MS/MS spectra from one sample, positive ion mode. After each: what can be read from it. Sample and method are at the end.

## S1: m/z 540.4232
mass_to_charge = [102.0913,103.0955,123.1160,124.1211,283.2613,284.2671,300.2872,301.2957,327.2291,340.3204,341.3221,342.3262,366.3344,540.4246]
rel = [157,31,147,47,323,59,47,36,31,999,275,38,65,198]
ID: Likely formula C31H57NO6 ([M+H]+, ion C31H58NO6+). Likely class: Fatty Acyls. Observed at 7.4 min.
Peak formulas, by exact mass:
  102.0913 C5H12NO+
  123.1160 C9H15+
  283.2613 C18H35O2+
  300.2872 C18H38NO2+
  340.3204 C21H42NO2+
  366.3344 C23H44NO2+
  540.4246 precursor
Possible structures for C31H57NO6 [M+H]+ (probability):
  CCCCCCCCCCCCCCCC(=O)OCCN1C(C)(C)CC(OC(=O)CCC(=O)O)CC1(C)C (in silico) (0.23)
  none of these (0.77)

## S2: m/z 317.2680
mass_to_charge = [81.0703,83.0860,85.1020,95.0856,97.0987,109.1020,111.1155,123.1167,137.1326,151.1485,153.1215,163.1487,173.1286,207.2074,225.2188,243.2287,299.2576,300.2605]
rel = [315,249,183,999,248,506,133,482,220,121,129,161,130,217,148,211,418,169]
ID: A weak lead: MG 15:0, C18H36O4, [M+H]+. Observed at 7.5 min.
Peak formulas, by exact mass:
  81.0703 C6H9+
  83.0860 C6H11+
  85.1020 C6H13+
  95.0856 C7H11+
  109.1020 C8H13+
  111.1155 C8H15+
  123.1167 C9H15+
  137.1326 C10H17+
  151.1485 C11H19+
  163.1487 C12H19+
  225.2188 C15H29O+ (C3H8O3 lost)
  299.2576 C18H35O3+ (H2O lost)

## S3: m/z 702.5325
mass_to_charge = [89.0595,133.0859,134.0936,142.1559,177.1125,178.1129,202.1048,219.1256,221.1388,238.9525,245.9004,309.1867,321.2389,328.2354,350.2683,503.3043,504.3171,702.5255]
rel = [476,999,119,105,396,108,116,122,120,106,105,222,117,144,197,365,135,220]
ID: Tentative composition C35H76NO12+. Observed at 7.5 min.
Peak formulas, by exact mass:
  89.0595 C4H9O2+
  133.0859 C6H13O3+
  177.1125 C8H17O4+
  221.1388 C10H21O5+
  309.1867 C21H25O2+
  321.2389 C20H33O3+
  350.2683 C21H36NO3+
  503.3043 C22H47O12+
Possible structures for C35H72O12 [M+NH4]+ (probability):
  CCCCCCCCCCCCCOCCOCCOCCOCCOCCOCCOCCOCCOCCOCCOCCO (0.14)
  none of these (0.86)

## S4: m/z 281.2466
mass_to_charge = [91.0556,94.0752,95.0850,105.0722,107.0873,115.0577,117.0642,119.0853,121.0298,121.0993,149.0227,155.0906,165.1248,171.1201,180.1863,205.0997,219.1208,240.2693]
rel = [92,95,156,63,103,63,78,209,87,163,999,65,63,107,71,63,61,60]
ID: Tentative composition C18H33O2+. A better scan would help confirm this. Much of the strong signal is not assigned to this ion. Observed at 7.6 min.

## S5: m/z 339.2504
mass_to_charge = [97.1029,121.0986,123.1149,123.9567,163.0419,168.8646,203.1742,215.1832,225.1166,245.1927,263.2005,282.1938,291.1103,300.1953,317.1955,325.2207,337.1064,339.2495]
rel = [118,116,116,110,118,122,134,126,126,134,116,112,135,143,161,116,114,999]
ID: Ion formula C18H36NaO4+; adduct and structure open. This ion alone may not settle the call. Observed at 7.6 min.

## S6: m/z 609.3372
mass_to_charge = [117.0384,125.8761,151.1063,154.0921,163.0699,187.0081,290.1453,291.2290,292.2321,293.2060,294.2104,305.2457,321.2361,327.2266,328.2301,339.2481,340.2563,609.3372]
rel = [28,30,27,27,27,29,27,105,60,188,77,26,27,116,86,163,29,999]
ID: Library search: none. Formula: undetermined. By mass alone: 151.1063 C5H15N2O3+. Observed at 7.6 min.

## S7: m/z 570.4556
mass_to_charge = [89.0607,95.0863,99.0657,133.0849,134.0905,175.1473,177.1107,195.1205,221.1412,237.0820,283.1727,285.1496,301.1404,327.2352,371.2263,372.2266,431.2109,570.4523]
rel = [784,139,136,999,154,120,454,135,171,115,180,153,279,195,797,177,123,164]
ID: Likely formula C29H60O9 ([M+NH4]+, ion C29H64NO9+). A better scan would help confirm this. Observed at 7.6 min.
Peak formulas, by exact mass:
  89.0607 C4H9O2+
  95.0863 C7H11+
  133.0849 C6H13O3+
  175.1473 C13H19+
  177.1107 C8H17O4+
  195.1205 C8H19O5+
  283.1727 C12H27O7+
  371.2263 C16H35O9+
  372.2266 C15H34NO9+
  570.4523 precursor
Possible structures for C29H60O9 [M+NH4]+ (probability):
  CCCCCCCCCCCC(C)OCCOCCOCCOCCOCCOCCOCCOCCO (0.20)
  CCCCCCCCCCCCCOCCOCCOCCOCCOCCOCCOCCOCCO (0.13)
  none of these (0.67)

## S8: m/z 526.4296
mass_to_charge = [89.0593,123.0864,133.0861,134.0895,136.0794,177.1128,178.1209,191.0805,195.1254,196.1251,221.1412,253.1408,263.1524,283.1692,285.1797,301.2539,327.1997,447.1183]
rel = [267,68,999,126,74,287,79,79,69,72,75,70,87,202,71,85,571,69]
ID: Likely formula C27H56O8 ([M+NH4]+, ion C27H60NO8+). A better scan would help confirm this. Observed at 7.7 min.
Peak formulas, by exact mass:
  178.1209 C11H16NO+
  253.1408 C14H21O4+
  327.1997 C14H31O8+
Possible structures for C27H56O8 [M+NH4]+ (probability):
  CCCCCCCCCCCCCOCCOCCOCCOCCOCCOCCOCCO (0.15)
  CCCCCCCCCCCC(C)OCCOCCOCCOCCOCCOCCOCCO (in silico) (0.05)
  none of these (0.80)

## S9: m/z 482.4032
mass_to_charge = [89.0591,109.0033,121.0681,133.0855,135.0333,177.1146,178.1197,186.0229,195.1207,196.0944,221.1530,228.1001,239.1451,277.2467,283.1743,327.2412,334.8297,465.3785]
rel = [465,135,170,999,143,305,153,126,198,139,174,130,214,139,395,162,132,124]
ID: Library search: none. Formula: undetermined. Losses from the precursor: NH3 to 465.3785. By mass alone: 89.0591 C4H9O2+. Observed at 7.7 min.

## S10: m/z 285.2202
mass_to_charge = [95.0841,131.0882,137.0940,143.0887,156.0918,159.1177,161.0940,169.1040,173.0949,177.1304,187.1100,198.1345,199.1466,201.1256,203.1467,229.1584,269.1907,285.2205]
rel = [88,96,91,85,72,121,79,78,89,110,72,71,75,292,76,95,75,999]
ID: Tentative composition C20H29O+. Observed at 7.8 min.
Peak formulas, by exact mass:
  95.0841 C7H11+
  159.1177 C12H15+
  173.0949 C12H13O+
  187.1100 C13H15O+ (C7H14 lost)
  199.1466 C15H19+ (C5H10O lost)
  201.1256 C14H17O+ (C6H12 lost)
  229.1584 C16H21O+ (C4H8 lost)
  269.1907 C19H25O+ (CH4 lost)
  285.2205 precursor

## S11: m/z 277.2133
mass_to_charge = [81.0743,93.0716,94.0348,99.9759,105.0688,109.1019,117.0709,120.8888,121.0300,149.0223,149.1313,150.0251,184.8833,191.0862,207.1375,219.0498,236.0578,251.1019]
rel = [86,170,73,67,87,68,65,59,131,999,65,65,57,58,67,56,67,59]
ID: Tentative composition C18H29O2+. A better scan would help confirm this. Much of the strong signal is not assigned to this ion. Observed at 7.8 min.

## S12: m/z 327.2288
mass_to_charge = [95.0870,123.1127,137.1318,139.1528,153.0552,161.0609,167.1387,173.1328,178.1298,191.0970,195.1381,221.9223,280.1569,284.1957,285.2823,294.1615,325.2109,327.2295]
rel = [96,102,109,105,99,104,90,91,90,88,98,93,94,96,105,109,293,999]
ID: Ion formula C20H32NaO2+; adduct and structure open. This ion alone may not settle the call. Observed at 7.9 min.

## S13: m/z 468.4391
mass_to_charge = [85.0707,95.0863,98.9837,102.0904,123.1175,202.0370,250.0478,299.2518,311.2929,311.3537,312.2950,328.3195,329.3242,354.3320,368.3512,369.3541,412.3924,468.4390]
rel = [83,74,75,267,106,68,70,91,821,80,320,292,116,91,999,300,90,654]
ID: Tentatively CCCCCCCCCCCCCCCCCC(=O)OCCN1C(C)(C)CC(O)CC1(C)C or a related isomer (C29H57NO3, [M+H]+). Observed at 7.9 min.
Peak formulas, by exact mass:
  95.0863 C7H11+
  102.0904 C5H12NO+
  123.1175 C9H15+
  311.2929 C20H39O2+
  328.3195 C20H42NO2+
  368.3512 C23H46NO2+
  468.4390 precursor
Possible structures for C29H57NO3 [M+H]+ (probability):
  CCCCCCCCCCCCCCCCCC(=O)OCCN1C(C)(C)CC(O)CC1(C)C (0.57)
  none of these (0.43)

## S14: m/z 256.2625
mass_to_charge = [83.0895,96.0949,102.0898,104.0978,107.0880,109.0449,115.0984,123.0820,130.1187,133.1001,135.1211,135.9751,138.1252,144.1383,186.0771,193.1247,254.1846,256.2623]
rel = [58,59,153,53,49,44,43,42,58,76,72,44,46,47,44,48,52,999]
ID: Tentative composition C16H34NO+. A better scan would help confirm this. Observed at 8.0 min.

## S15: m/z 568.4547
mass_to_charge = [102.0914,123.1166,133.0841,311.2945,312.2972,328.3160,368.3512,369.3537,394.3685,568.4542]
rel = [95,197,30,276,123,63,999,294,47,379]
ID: Likely formula C33H61NO6 ([M+H]+, ion C33H62NO6+). Observed at 8.0 min.
Peak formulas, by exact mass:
  102.0914 C5H12NO+
  123.1166 C9H15+
  311.2945 C20H39O2+
  368.3512 C23H46NO2+
  394.3685 C25H48NO2+
  568.4542 precursor
Possible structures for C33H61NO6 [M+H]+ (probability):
  CCCCCCCCCCCCCCCCCC(=O)OCCN1C(C)(C)CC(OC(=O)CCC(=O)O)CC1(C)C (in silico) (0.21)
  none of these (0.79)

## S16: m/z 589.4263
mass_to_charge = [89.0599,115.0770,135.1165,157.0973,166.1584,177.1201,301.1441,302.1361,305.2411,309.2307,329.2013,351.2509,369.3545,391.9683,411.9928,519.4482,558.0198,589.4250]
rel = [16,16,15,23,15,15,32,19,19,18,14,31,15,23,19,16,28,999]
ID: Tentative composition C30H62NaO9+. This ion alone may not settle the call. Observed at 8.0 min.

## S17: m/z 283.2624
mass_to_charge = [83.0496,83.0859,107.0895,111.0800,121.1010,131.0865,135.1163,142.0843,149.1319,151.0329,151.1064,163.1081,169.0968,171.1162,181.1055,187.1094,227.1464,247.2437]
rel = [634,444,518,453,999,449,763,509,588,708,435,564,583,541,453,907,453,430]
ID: Tentative composition C18H35O2+. Much of the strong signal is not assigned to this ion. Observed at 8.0 min.

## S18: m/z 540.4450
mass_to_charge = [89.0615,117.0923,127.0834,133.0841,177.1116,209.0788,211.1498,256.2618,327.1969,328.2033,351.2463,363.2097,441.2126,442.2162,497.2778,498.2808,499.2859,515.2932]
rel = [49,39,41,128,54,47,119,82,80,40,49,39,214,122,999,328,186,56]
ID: Tentative composition C28H62NO8+. A better scan would help confirm this. Much of the strong signal is not assigned to this ion. Observed at 8.1 min.

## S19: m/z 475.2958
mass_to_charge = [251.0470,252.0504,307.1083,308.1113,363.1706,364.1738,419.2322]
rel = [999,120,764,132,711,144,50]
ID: [M+H]+ of C28H43O4P; best candidate, uncertain: bis(2,4-ditert-butylphenyl) hydrogen phosphate, CC(C)(C)c1ccc(OP(=O)(O)Oc2ccc(C(C)(C)C)cc2C(C)(C)C)c(C(C)(C)C)c1. Observed at 8.1 min.
Peak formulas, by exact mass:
  307.1083 C16H20O4P+
  363.1706 C20H28O4P+
  419.2322 C24H36O4P+ (C4H8 lost)
Possible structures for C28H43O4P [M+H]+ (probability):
  bis(2,4-ditert-butylphenyl) hydrogen phosphate, CC(C)(C)c1ccc(OP(=O)(O)Oc2ccc(C(C)(C)C)cc2C(C)(C)C)c(C(C)(C)C)c1 (0.57)
  none of these (0.43)

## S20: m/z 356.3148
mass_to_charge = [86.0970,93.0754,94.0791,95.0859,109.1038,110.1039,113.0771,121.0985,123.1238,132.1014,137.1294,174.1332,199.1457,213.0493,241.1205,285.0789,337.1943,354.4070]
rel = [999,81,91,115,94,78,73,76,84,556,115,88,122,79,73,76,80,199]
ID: Likely formula C21H41NO3 ([M+H]+, ion C21H42NO3+). Observed at 8.1 min.
Peak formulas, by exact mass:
  86.0970 C5H12N+
  95.0859 C7H11+
  132.1014 C6H14NO2+
Possible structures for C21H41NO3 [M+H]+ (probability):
  3-methyl-2-(pentadecanoylamino)pentanoic acid, CCCCCCCCCCCCCCC(=O)NC(C(=O)O)C(C)CC (0.19)
  4-methyl-2-(pentadecanoylamino)pentanoic acid, CCCCCCCCCCCCCCC(=O)NC(CC(C)C)C(=O)O (in silico) (0.05)
  none of these (0.76)

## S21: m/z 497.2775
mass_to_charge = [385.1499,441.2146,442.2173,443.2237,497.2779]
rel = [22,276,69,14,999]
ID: [M+Na]+ of C28H43O4P; best candidate, uncertain: bis(2,4-ditert-butylphenyl) hydrogen phosphate, CC(C)(C)c1ccc(OP(=O)(O)Oc2ccc(C(C)(C)C)cc2C(C)(C)C)c(C(C)(C)C)c1. Likely class: Organic phosphoric acids and derivatives. This ion alone may not settle the call. Observed at 8.1 min.
Peak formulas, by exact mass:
  385.1499 C20H27NaO4P+
  441.2146 C24H35NaO4P+ (C4H8 lost)
  497.2779 precursor

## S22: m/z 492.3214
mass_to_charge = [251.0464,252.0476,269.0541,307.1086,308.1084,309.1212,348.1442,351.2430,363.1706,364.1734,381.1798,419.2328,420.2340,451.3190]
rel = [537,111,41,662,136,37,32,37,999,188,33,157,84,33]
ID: [M+NH4]+ of C28H43O4P; best candidate, uncertain: bis(2,4-ditert-butylphenyl) hydrogen phosphate, CC(C)(C)c1ccc(OP(=O)(O)Oc2ccc(C(C)(C)C)cc2C(C)(C)C)c(C(C)(C)C)c1. Observed at 8.2 min.
Peak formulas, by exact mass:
  307.1086 C16H20O4P+
  363.1706 C20H28O4P+
  419.2328 C24H36O4P+ (C4H11N lost)
  420.2340 C23H35NO4P+ (C5H12 lost)
Possible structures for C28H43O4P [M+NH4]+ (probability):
  bis(2,4-ditert-butylphenyl) hydrogen phosphate, CC(C)(C)c1ccc(OP(=O)(O)Oc2ccc(C(C)(C)C)cc2C(C)(C)C)c(C(C)(C)C)c1 (0.61)
  bis(2,6-ditert-butylphenyl) hydrogen phosphate, CC(C)(C)c1cccc(C(C)(C)C)c1OP(=O)(O)Oc1c(C(C)(C)C)cccc1C(C)(C)C (0.04)
  bis(3,5-ditert-butylphenyl) hydrogen phosphate, CC(C)(C)c1cc(OP(=O)(O)Oc2cc(C(C)(C)C)cc(C(C)(C)C)c2)cc(C(C)(C)C)c1 (0.03)
  none of these (0.32)

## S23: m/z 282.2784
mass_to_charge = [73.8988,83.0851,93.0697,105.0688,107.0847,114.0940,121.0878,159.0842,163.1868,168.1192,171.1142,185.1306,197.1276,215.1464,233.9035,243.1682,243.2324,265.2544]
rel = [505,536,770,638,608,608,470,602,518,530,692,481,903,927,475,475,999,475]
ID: Tentative composition C18H36NO+. A better scan would help confirm this. Much of the strong signal is not assigned to this ion. Observed at 8.2 min.

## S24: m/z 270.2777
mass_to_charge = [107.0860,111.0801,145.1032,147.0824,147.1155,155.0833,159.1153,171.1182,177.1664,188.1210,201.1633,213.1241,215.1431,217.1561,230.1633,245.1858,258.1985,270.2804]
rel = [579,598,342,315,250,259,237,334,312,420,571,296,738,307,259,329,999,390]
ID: Tentative composition C17H36NO+. A better scan would help confirm this. Much of the strong signal is not assigned to this ion. Observed at 8.2 min.

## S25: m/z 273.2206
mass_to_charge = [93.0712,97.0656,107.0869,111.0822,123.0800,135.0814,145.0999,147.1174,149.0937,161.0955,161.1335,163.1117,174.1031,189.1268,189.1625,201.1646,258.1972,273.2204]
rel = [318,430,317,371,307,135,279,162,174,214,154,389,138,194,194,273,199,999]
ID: Ion formula C19H29O+; adduct and structure open. A better scan would help confirm this. Observed at 8.3 min.
Peak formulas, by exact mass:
  93.0712 C7H9+
  97.0656 C6H9O+
  107.0869 C8H11+
  111.0822 C7H11O+
  123.0800 C8H11O+
  135.0814 C9H11O+
  145.0999 C11H13+
  147.1174 C11H15+
  161.0955 C11H13O+
  161.1335 C12H17+
  163.1117 C11H15O+
  189.1268 C13H17O+ (C6H12 lost)
  189.1625 C14H21+ (C5H8O lost)
  201.1646 C15H21+ (C4H8O lost)
  273.2204 precursor

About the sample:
Source given for the study: environmental samples
Mass spectrometer: maXis
Preparation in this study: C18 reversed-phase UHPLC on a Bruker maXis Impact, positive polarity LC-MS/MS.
Material: bacterial isolate
Setting: cave
Project: Cave Bacteria Metabolic Profiling
Tags: Cave Bacteria
Accession: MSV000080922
